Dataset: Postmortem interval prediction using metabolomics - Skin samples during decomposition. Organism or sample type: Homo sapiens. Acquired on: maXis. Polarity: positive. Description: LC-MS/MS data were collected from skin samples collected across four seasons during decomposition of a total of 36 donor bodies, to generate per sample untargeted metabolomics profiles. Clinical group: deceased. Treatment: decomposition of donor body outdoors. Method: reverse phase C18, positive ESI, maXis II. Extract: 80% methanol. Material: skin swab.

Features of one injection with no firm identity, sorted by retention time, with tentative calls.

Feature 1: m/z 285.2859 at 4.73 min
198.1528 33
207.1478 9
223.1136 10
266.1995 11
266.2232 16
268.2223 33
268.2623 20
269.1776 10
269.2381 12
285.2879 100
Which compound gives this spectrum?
Best ion formula, uncertain: C17H37N2O+. This scan alone may not settle the call.

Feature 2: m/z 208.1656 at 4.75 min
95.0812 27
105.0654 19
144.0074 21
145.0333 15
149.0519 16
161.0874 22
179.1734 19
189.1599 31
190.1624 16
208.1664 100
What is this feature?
Best ion formula, uncertain: C11H23NNaO+. This ion alone may not settle the call. Some main peaks are unassigned, so the spectrum may be mixed.

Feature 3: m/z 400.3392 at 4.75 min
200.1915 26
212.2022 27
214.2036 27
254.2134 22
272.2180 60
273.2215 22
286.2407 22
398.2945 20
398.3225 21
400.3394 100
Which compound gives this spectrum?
Best ion formula, uncertain: C23H46NO4+. This scan alone may not settle the call.

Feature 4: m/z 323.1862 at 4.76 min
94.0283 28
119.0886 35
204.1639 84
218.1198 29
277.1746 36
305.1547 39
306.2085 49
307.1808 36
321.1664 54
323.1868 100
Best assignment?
Best ion formula, uncertain: C18H27O5+. This scan alone may not settle the call. Some main peaks are unassigned, so the spectrum may be mixed.

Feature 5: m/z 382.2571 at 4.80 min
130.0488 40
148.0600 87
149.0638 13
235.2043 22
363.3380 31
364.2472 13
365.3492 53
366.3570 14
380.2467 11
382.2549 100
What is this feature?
Ion C21H36NO5+, likely [M+H]+ of C21H35NO5; structure open. Likely class: Carboxylic acids and derivatives.
Assigned peaks: 382.2549 C21H36NO5+ (precursor); 364.2472 C21H34NO4+; 235.2043 C16H27O+; 148.0600 C5H10NO4+; 130.0488 C5H8NO3+

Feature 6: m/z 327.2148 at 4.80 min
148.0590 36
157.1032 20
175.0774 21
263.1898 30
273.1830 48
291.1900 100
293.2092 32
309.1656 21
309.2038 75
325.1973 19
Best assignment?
Best ion formula, uncertain: C18H31O5+. This scan alone may not settle the call.

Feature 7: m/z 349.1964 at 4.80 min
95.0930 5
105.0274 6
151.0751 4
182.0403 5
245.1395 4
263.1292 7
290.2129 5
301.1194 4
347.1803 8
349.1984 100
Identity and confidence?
Best ion formula, uncertain: C18H30NaO5+. This ion alone may not settle the call.

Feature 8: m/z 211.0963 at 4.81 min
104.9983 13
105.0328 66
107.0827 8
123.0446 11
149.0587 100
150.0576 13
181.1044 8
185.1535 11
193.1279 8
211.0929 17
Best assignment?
Likely 2-(2-Hydroxyethoxy)ethyl benzoate, O=C(OCCOCCO)c1ccccc1 (C11H14O4, [M+H]+). Likely class: Benzene and substituted derivatives. This scan alone may not settle the call.
Assigned peaks: 149.0587 C9H9O2+; 123.0446 C7H7O2+; 105.0328 C7H5O+ benzoyl
Candidates for C11H14O4 [M+H]+, with the chance of each: 0.71 2-(2-Hydroxyethoxy)ethyl benzoate, O=C(OCCOCCO)c1ccccc1; 0.29 something else

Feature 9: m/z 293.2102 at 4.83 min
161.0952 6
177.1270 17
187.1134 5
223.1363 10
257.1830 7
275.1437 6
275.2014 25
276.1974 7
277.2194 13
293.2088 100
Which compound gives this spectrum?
Ion formula C18H29O3+; adduct and structure open.

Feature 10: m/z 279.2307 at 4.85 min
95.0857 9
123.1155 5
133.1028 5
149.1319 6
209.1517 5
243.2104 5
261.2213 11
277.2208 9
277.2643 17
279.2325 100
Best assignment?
Best ion formula, uncertain: C18H31O2+.

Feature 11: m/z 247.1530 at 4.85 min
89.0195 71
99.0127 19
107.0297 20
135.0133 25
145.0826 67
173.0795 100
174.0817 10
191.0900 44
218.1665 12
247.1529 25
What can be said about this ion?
Ion formula C12H23O5+; adduct and structure open. This scan alone may not settle the call.

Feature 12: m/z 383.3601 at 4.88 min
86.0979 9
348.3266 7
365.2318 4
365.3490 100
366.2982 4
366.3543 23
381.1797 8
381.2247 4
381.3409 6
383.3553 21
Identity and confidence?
Formula candidates: C23H47N2O2+, score 0.83. If right, neutral C23H46N2O2, [M+H]+. Under C23H47N2O2+: fragment formulas: 365.3490 C23H45N2O+, 348.3266 C23H42NO+, 86.0979 C5H12N+. Mass differences fit H2O to 365.3490.

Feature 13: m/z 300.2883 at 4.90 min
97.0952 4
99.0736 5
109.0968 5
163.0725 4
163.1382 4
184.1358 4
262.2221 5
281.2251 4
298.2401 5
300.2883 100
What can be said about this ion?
Best ion formula, uncertain: C18H38NO2+.

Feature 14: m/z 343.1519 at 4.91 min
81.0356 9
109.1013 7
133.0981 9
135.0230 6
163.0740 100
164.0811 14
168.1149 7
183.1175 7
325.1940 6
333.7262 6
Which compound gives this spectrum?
Likely Di(propylene glycol) dibenzoate, CC(COCC(C)OC(=O)c1ccccc1)OC(=O)c1ccccc1 (C20H22O5, [M+H]+).
Assigned peaks: 183.1175 C14H15+; 163.0740 C10H11O2+; 109.1013 C8H13+
Candidates for C20H22O5 [M+H]+, with the chance of each: 0.79 Di(propylene glycol) dibenzoate, CC(COCC(C)OC(=O)c1ccccc1)OC(=O)c1ccccc1; 0.21 something else

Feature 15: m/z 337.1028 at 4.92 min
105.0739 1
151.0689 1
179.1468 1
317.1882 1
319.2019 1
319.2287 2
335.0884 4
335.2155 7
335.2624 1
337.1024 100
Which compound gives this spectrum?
Best ion formula, uncertain: C18H18NaO5+. This ion alone may not settle the call.

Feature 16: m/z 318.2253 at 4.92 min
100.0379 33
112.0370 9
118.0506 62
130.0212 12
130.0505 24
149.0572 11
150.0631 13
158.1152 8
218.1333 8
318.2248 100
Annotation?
Best ion formula, uncertain: C16H32NO5+. This scan alone may not settle the call.
Assigned peaks: 318.2248 C16H32NO5+ (precursor); 130.0505 C5H8NO3+; 118.0506 C4H8NO3+; 100.0379 C4H6NO2+

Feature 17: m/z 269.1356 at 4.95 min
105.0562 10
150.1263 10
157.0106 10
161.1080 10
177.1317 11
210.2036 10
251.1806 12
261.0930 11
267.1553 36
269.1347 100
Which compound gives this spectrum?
No annotation.

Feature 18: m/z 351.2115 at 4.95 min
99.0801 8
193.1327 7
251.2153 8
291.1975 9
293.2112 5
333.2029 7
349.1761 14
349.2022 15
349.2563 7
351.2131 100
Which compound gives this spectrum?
Best ion formula, uncertain: C20H31O5+. This scan alone may not settle the call.

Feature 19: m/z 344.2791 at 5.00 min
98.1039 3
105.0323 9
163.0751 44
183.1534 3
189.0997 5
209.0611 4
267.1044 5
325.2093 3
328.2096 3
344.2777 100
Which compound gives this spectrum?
Formula candidates: C19H38NO4+, score 0.16.

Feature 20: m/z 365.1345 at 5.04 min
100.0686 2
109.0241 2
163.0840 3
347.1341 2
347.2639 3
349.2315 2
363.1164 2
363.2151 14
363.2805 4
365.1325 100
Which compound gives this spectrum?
Ion formula C20H22NaO5+; adduct and structure open. This ion alone may not settle the call.

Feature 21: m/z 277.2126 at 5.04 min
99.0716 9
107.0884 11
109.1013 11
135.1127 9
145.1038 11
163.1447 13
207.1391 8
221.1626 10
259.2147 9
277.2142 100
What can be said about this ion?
Best ion formula, uncertain: C18H29O2+. This scan alone may not settle the call.

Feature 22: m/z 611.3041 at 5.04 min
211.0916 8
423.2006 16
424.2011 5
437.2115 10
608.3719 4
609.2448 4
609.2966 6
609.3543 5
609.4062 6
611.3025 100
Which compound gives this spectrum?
Ion formula C29H48NaO12+; adduct and structure open. This ion alone may not settle the call.

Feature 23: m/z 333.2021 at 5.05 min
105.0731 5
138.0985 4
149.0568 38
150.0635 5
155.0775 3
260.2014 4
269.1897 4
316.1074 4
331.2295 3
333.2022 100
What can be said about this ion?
Best ion formula, uncertain: C20H29O4+. This scan alone may not settle the call.

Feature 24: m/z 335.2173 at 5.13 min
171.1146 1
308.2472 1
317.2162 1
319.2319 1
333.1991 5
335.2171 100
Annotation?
Best ion formula, uncertain: C18H32NaO4+. This ion alone may not settle the call.

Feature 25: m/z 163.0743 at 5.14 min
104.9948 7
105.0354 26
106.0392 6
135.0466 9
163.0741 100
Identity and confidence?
Best ion formula, uncertain: C10H11O2+.
Assigned peaks: 163.0741 C10H11O2+ (precursor); 105.0354 C7H5O+
Candidates for C10H10O2 [M+H]+, with the chance of each: 0.38 Benzoylacetone, CC(=O)CC(=O)c1ccccc1; 0.03 4-ethoxy-2-benzofuran, CCOc1cccc2cocc12; 0.59 something else

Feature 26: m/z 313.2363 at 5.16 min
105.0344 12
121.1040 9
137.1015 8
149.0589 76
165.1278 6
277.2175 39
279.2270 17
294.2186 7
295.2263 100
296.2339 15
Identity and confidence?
Ion C18H33O4+, likely [M+H]+ of C18H32O4; structure open.
Assigned peaks: 295.2263 C18H31O3+; 277.2175 C18H29O2+; 165.1278 C11H17O+; 149.0589 C9H9O2+; 105.0344 C7H5O+

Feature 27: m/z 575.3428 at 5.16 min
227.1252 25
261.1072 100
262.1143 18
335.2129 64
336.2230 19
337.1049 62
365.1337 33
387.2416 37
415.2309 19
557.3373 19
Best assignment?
Best ion formula, uncertain: C29H51O11+. This scan alone may not settle the call. Some main peaks are unassigned, so the spectrum may be mixed.

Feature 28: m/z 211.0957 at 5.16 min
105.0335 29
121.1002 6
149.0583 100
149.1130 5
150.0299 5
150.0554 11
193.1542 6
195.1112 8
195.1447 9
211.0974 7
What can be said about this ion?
Likely 2-(2-Hydroxyethoxy)ethyl benzoate, O=C(OCCOCCO)c1ccccc1 (C11H14O4, [M+H]+). Likely class: Benzene and substituted derivatives. This scan alone may not settle the call.
Assigned peaks: 211.0974 C11H15O4+ (precursor); 149.0583 C9H9O2+; 121.1002 C9H13+; 105.0335 C7H5O+ benzoyl
Candidates for C11H14O4 [M+H]+, with the chance of each: 0.77 2-(2-Hydroxyethoxy)ethyl benzoate, O=C(OCCOCCO)c1ccccc1; 0.23 something else

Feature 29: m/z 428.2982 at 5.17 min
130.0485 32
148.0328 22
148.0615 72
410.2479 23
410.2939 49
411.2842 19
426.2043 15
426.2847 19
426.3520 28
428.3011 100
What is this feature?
Best ion formula, uncertain: C23H42NO6+. This scan alone may not settle the call.
Assigned peaks: 428.3011 C23H42NO6+ (precursor); 410.2939 C23H40NO5+; 148.0615 C5H10NO4+; 130.0485 C5H8NO3+

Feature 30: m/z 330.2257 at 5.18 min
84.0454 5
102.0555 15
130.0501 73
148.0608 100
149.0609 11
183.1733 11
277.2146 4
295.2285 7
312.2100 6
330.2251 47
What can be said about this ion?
[M+H]+ of C17H31NO5; probably glutamate dodecanoic acid, CCCCCCCCCCCC(=O)NC(CCC(=O)O)C(=O)O or a near isomer. Likely class: Carboxylic acids and derivatives.
Assigned peaks: 330.2251 C17H32NO5+ (precursor); 183.1733 C12H23O+; 149.0609 C9H9O2+; 148.0608 C5H10NO4+; 130.0501 C5H8NO3+; 102.0555 C4H8NO2+; 84.0454 C4H6NO+
Candidates for C17H31NO5 [M+H]+, with the chance of each: 0.87 glutamate dodecanoic acid, CCCCCCCCCCCC(=O)NC(CCC(=O)O)C(=O)O; 0.13 something else
